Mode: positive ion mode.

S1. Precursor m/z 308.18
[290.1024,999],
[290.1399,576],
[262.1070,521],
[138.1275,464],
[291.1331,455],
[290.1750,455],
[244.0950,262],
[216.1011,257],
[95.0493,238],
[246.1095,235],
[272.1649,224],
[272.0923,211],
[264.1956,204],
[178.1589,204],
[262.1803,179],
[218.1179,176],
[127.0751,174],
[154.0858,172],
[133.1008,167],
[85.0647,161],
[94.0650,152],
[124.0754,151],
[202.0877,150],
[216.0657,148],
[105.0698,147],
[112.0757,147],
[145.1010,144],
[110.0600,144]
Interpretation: Small ions: 138.1275 C9H16N+, 127.0751 C7H11O2+, 124.0754 C7H10NO+, 112.0757 C6H10NO+, 110.0600 C6H8NO+, 105.0698 C8H9+, 95.0493 C6H7O+, 94.0650 C6H8N+, 85.0647 C5H9O+. Retention 188 s.
